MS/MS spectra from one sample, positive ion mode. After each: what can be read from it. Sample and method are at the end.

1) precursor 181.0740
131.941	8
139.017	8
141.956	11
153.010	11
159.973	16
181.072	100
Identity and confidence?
Ion formula probably C7H9N4O2+. This scan alone may not settle the call. RT = 107 s

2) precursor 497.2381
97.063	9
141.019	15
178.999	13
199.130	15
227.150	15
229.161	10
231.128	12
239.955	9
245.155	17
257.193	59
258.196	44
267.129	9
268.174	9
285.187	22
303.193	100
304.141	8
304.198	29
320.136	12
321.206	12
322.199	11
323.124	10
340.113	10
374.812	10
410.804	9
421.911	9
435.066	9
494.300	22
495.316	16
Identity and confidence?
Ion formula probably C25H37O10+. RT = 179 s.
Annotated peaks: 321.206 C19H29O4+ loss of C6H8O6; 303.193 C19H27O3+ loss of C6H10O7; 285.187 C19H25O2+; 257.193 C18H25O+; 245.155 C16H21O2+; 229.161 C16H21O+; 141.019 C6H5O4+; 97.063 C6H9O+

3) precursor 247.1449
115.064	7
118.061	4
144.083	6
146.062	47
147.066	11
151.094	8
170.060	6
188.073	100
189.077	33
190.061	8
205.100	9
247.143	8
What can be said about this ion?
Ion formula C14H19N2O2+; adduct and structure open. This scan alone may not settle the call. Much of the strong signal is not assigned to this ion. RT = 119 s

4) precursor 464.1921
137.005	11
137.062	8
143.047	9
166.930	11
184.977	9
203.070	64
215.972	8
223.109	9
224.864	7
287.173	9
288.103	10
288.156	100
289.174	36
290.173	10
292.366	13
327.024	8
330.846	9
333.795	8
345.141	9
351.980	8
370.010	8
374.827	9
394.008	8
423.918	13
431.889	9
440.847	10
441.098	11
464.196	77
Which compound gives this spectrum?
Ion C23H30NO9+, likely [M+H]+ of C23H29NO9; structure open. Likely class: Organooxygen compounds. This scan alone may not settle the call. RT = 182 s.
Ranked candidates for C23H29NO9 [M+H]+: COc1cc(C=CC=CC(=O)N2CCCCC2)ccc1OC1OC(C(=O)O)C(O)C(O)C1O (in silico) 0.18; not listed 0.82
Annotated peaks: 464.196 C23H30NO9+ (precursor); 290.173 C17H24NO3+ loss of C6H6O6; 203.070 C12H11O3+

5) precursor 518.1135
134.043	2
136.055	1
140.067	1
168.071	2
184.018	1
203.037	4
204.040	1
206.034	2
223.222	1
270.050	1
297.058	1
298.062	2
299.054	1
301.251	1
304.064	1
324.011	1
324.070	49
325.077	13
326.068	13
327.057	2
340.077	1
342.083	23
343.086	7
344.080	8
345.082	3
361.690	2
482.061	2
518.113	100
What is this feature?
Tentatively 1-hydroxymidazolam beta-glucuronide, O=C(O)C1OC(OCc2ncc3n2-c2ccc(Cl)cc2C(c2ccccc2F)=NC3)C(O)C(O)C1O or a related isomer (C24H21ClFN3O7, [M+H]+). Likely class: Benzodiazepines. RT = 171 s.
Ranked candidates for C24H21ClFN3O7 [M+H]+: 1-hydroxymidazolam beta-glucuronide, O=C(O)C1OC(OCc2ncc3n2-c2ccc(Cl)cc2C(c2ccccc2F)=NC3)C(O)C(O)C1O 0.65; 4-hydroxymidazolam beta-glucuronide, Cc1ncc2n1-c1ccc(Cl)cc1C(c1ccccc1F)=NC2OC1OC(C(=O)O)C(O)C(O)C1O 0.05; not listed 0.30

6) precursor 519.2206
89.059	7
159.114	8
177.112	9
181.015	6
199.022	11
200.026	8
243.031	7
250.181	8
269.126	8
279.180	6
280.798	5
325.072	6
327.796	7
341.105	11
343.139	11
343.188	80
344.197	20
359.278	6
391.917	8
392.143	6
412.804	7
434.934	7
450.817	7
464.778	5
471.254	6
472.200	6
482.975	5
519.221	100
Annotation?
Ion formula probably C25H36NaO10+. RT = 178 s.
Annotated peaks: 519.221 C25H36NaO10+ (precursor); 343.188 C19H28NaO4+ loss of C6H8O6; 279.180 C13H27O6+; 269.126 C10H21O8+; 243.031 C13H7O5+; 181.015 C8H5O5+; 177.112 C8H17O4+; 89.059 C4H9O2+

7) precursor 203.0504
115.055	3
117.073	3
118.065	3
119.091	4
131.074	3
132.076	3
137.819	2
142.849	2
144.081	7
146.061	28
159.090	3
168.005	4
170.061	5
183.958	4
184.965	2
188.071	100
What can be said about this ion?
Probably not a sample metabolite as such: calcium adduct ion, CaC8H16OCl+. RT = 87 s

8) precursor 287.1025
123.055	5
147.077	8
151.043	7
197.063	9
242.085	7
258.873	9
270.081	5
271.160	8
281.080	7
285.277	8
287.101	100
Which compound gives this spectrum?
Ion formula probably C13H16N2NaO4+. This scan alone may not settle the call. RT = 133 s

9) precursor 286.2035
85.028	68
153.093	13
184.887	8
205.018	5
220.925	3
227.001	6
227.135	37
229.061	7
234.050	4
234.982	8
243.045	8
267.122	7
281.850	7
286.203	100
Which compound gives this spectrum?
Ion formula probably C15H28NO4+. RT = 172 s.
Annotated peaks: 286.203 C15H28NO4+ (precursor); 153.093 C9H13O2+ loss of C6H15NO2; 85.028 C4H5O2+

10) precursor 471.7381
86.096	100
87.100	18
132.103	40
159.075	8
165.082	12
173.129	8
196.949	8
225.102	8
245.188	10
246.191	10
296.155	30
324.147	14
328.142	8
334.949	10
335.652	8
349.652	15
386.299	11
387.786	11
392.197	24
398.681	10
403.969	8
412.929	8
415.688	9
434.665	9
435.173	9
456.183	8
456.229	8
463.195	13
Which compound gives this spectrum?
Small ions: 86.096 C5H12N+. Possible markers: 86.096 (leucine or isoleucine immonium). RT = 160 s

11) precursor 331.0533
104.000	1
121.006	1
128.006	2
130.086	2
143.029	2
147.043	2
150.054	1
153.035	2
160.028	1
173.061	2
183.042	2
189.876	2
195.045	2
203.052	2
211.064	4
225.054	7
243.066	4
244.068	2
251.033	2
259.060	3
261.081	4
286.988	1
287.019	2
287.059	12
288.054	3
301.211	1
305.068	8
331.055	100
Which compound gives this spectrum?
Ion formula C10H16KN2O8+; adduct and structure open. This ion alone may not settle the call. RT = 19 s

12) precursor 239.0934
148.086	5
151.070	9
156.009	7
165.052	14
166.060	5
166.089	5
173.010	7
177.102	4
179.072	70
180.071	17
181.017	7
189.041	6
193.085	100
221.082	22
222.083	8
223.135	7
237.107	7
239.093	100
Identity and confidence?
Ion C12H15O5+, likely [M+H]+ of C12H14O5; structure open. This scan alone may not settle the call. RT = 162 s.
Ranked candidates for C12H14O5 [M+H]+: 3-carboxy-4-methyl-5-propylene-2-furanpropanoic acid, CC=Cc1oc(CCC(=O)O)c(C(=O)O)c1C 0.19; 3,4-dimethyl-5-carboxyethyl-2-furanacrylic acid, Cc1c(C=CC(=O)O)oc(CCC(=O)O)c1C 0.04; not listed 0.77
Annotated peaks: 239.093 C12H15O5+ (precursor); 221.082 C12H13O4+ loss of H2O; 193.085 C11H13O3+ loss of CH2O2; 179.072 C10H11O3+ loss of C2H4O2

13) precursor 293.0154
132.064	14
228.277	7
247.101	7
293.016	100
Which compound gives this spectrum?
Likely sulfamethizole, Cc1nnc(NS(=O)(=O)c2ccc(N)cc2)s1 (C9H10N4O2S2, [M+Na]+). Likely class: Benzene and substituted derivatives. This ion alone may not settle the call. RT = 148 s

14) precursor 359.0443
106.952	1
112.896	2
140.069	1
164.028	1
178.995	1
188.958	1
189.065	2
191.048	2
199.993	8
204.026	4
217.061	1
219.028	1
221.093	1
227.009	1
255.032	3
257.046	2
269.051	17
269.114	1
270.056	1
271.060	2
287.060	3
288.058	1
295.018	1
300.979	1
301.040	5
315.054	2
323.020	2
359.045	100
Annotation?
Neutral losses: CO2 to 315.054. Tentative formulas, best first: C15H11N4O5S+ (score 0.12, explains 92%). RT = 15 s

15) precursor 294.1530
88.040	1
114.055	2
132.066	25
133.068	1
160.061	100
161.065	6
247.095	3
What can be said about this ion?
Ion C12H24NO7+, likely [M+H]+ of C12H23NO7; structure open. Likely class: Carboxylic acids and derivatives. RT = 33 s.
Annotated peaks: 160.061 C6H10NO4+ loss of C6H14O3; 132.066 C5H10NO3+ loss of C7H14O4

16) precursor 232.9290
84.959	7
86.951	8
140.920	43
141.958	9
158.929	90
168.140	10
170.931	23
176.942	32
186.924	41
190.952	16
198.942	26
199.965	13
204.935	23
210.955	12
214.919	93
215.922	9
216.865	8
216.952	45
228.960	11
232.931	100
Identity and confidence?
Reads as inorganic or metal-containing ion. RT = 13 s

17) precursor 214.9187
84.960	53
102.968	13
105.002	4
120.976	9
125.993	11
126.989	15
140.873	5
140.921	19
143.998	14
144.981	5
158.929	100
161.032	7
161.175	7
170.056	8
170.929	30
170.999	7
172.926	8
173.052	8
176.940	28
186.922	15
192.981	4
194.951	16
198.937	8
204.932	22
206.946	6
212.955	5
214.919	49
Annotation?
Reads as inorganic or metal-containing ion. RT = 13 s

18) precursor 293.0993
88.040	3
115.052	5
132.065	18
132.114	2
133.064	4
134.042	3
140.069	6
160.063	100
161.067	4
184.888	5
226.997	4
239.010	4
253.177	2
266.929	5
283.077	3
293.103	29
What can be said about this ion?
[M+H]+ of C10H16N2O8; best candidate, uncertain: EDTA, O=C(O)CN(CCN(CC(=O)O)CC(=O)O)CC(=O)O. Likely class: Carboxylic acids and derivatives. This scan alone may not settle the call. RT = 61 s.
Ranked candidates for C10H16N2O8 [M+H]+: EDTA, O=C(O)CN(CCN(CC(=O)O)CC(=O)O)CC(=O)O 0.61; O=COCN(CCN(CC(=O)O)CC(=O)O)COC=O 0.07; EDDS, O=C(O)CC(NCCNC(CC(=O)O)C(=O)O)C(=O)O 0.03; not listed 0.29
Annotated peaks: 140.069 C7H10NO2+ loss of C3H7NO6; 133.064 C9H9O+ loss of CH8N2O7; 132.065 C5H10NO3+ loss of C5H7NO5

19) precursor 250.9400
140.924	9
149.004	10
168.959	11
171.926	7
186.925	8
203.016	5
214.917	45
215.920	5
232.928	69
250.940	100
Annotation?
Neutral losses: H2O to 232.928, CH2O2 + H2O to 186.925. RT = 13 s

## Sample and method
Organism: Homo sapiens
Mass spectrometer: maXis
Preparation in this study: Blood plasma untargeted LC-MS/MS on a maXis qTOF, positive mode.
Run details: clinical group: before antibiotics; method: LC-MS/MS positive mode maXis; treatment: probe drugs (omeprazole, dextromethorphan, caffeine, midazolam); time: 030 min after dosing; material: blood plasma
Title: INN - Drug Metabolism Blood
Accession: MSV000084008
